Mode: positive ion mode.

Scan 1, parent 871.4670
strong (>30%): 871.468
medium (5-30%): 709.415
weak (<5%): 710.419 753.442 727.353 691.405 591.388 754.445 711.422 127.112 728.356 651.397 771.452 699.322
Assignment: Ion formula probably C42H72NaO17+. Estimated probability 0.51. Retention time: 24.7 min.
Fragment ions: 127.112 C8H15O+; 691.405 C36H60NaO11+; 699.322 C32H52NaO15+; 709.415 C36H62NaO12+; 727.353 C34H56NaO15+; 871.468 C42H72NaO17+ (precursor)

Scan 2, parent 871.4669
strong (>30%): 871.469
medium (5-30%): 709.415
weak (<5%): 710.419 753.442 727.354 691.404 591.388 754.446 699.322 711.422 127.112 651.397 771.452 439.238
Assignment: Ion formula probably C42H72NaO17+. Estimated probability 0.51. Retention time: 24.8 min.
Fragment ions: 127.112 C8H15O+; 691.404 C36H60NaO11+; 699.322 C32H52NaO15+; 709.415 C36H62NaO12+; 727.354 C34H56NaO15+; 871.469 C42H72NaO17+ (precursor)

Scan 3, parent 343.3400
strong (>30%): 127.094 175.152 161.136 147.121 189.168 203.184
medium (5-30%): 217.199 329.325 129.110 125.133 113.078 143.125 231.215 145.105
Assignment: Low-mass fragments fit 125.133 C9H17+. Retention time: 25.1 min.

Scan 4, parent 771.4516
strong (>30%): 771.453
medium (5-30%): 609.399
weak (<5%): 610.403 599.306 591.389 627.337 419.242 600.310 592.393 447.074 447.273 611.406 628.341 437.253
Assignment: Ion formula probably C38H68NaO14+. Estimated probability 0.51. Retention time: 25.2 min.
Fragment ions: 447.074 C15H20NaO14+; 447.273 C24H40NaO6+; 591.389 C32H56NaO8+; 599.306 C28H48NaO12+; 609.399 C32H58NaO9+; 627.337 C30H52NaO12+; 771.453 C38H68NaO14+ (precursor)

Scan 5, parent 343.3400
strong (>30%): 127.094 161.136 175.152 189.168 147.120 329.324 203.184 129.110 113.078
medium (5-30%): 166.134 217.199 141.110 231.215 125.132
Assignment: Low-mass fragments fit 125.132 C9H17+. Retention time: 25.3 min.

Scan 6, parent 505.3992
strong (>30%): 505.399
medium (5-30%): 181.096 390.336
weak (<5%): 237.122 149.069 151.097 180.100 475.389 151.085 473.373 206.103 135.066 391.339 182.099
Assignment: Losses from the precursor: CH2O to 475.389, CH4O to 473.373. Retention time: 25.3 min.

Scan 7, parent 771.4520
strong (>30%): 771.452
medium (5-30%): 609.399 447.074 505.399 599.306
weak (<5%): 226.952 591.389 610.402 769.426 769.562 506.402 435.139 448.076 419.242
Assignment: Losses from the precursor: C6H10O5 to 609.399, C6H12O6 to 591.389. Retention time: 25.4 min.

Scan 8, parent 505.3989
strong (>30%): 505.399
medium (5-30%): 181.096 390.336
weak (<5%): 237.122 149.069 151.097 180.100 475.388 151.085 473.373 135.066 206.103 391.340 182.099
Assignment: Losses from the precursor: CH2O to 475.388, CH4O to 473.373. Retention time: 25.5 min.

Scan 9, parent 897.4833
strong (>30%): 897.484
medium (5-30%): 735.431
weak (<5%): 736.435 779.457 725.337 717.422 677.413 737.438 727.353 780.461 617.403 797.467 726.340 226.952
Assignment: Ion formula probably C44H74NaO17+. Estimated probability 0.51. Retention time: 25.9 min.
Fragment ions: 717.422 C38H62NaO11+; 725.337 C34H54NaO15+; 735.431 C38H64NaO12+; 897.484 C44H74NaO17+ (precursor)

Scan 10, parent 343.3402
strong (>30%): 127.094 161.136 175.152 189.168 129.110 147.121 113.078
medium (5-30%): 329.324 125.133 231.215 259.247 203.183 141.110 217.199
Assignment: Low-mass fragments fit 125.133 C9H17+. Retention time: 26.0 min.

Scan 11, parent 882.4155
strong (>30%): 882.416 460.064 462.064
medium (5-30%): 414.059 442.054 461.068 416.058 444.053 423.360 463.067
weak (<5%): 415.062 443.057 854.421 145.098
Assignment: Ion formula probably C48H57N7NaO8+. Estimated probability 0.62. Retention time: 26.2 min.
Fragment ions: 145.098 C6H13N2O2+; 854.421 C47H57N7NaO7+ loss of CO; 882.416 C48H57N7NaO8+ (precursor)

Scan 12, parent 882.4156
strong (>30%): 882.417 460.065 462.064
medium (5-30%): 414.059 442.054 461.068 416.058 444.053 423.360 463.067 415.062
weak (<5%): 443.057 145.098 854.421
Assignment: Ion formula probably C48H57N7NaO8+. Estimated probability 0.62. Retention time: 26.5 min.
Fragment ions: 145.098 C6H13N2O2+; 854.421 C47H57N7NaO7+ loss of CO; 882.417 C48H57N7NaO8+ (precursor)

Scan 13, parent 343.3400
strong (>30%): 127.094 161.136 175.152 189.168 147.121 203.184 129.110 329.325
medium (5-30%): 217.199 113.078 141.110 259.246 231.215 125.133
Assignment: Low-mass fragments fit 125.133 C9H17+. Retention time: 26.6 min.

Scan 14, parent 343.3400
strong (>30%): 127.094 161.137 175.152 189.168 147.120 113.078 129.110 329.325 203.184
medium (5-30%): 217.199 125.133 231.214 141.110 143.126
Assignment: Low-mass fragments fit 125.133 C9H17+. Retention time: 26.7 min.

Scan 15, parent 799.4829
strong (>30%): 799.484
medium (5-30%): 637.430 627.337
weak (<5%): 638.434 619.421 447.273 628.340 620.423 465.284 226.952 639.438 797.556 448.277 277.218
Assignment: Losses from the precursor: C6H10O5 to 637.430, C6H12O6 to 619.421. Retention time: 27.0 min.

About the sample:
Species: Nocardia
Instrument: maXis
Preparation in this study: Cultures grown in DMBgly, KsB, MM9 or R4 media; extracts analysed by LC-MS/MS on a maXis qTOF.
Study design: Paired omics dataset of Pseudomonas, Streptomyces and Nocardia strains grown in different media, with medium controls and blanks. Metabolites were profiled by LC-MS for molecular networking.
Sample: strain: IFM0406
Project: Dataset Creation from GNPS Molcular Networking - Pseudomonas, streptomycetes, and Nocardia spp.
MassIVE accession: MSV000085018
